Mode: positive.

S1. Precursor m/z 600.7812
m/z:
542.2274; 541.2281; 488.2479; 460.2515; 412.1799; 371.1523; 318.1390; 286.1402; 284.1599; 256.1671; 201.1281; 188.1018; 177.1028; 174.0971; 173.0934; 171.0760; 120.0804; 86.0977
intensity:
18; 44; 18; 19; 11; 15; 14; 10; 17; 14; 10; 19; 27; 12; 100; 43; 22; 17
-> Low-mass fragments fit 120.0804 C8H10N+. Possible markers: 120.0804 (phenylalanine immonium). No formula scored well. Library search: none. Retention time: 2.6 min.

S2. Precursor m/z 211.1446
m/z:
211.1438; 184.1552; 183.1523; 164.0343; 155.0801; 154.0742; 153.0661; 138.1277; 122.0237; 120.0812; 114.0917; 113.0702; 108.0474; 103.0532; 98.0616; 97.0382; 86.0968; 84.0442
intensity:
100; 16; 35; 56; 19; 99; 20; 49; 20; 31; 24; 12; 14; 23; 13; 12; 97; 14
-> Tentatively Cyclo(proline-leucine), CC(C)CC1NC(=O)C2CCCN2C1=O or a related isomer (C11H18N2O2, [M+H]+). Confidence 0.56. Retention time: 2.6 min.
Candidates for C11H18N2O2 [M+H]+, with the chance of each: 0.56 Cyclo(proline-leucine), CC(C)CC1NC(=O)C2CCCN2C1=O; 0.44 none of these
Annotated peaks: 211.1438 precursor; 154.0742 C7H10N2O2+•; 153.0661 C7H9N2O2+; 138.1277 C9H16N+; 120.0812 C8H10N+; 114.0917 C6H12NO+; 86.0968 C5H12N+; 84.0442 C4H6NO+

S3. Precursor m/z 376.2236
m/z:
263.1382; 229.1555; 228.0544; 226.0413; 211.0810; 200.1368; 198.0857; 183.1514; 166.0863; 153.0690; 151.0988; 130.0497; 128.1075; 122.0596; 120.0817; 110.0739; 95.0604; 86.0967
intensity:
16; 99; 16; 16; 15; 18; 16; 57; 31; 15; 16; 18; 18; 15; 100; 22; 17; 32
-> Best ion formula, uncertain: C20H30N3O4+. Confidence 0.69. Retention time: 2.7 min.
Candidates for C20H29N3O4 [M+H]+, with the chance of each: 0.21 Phe-Pro-Ile, CCC(C)C(NC(=O)C1CCCN1C(=O)C(N)Cc1ccccc1)C(=O)O; 0.20 CC(C)C(NC(=O)C1CCN(C(=O)C(N)Cc2ccccc2)CC1)C(=O)O; 0.06 CC(N)C(=O)NCC1CCC(C(=O)NC(Cc2ccccc2)C(=O)O)CC1; 0.53 none of these
Annotated peaks: 263.1382 C14H19N2O3+; 229.1555 C11H21N2O3+; 166.0863 C9H12NO2+; 151.0988 C9H13NO+•; 130.0497 C5H8NO3+; 128.1075 C7H14NO+; 122.0596 C7H8NO+; 120.0817 C8H10N+; 95.0604 C5H7N2+; 86.0967 C5H12N+

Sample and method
Species: Prevotella buccae
MS platform: maXis
This injection: extract: methanol; time: 72 h anaerobic incubation; material: bacterial culture; strain: Prevotella buccae D17; medium: fecal culture medium with bile salts; method: polar C18 reverse phase, positive ESI, maXis Q-ToF
Study: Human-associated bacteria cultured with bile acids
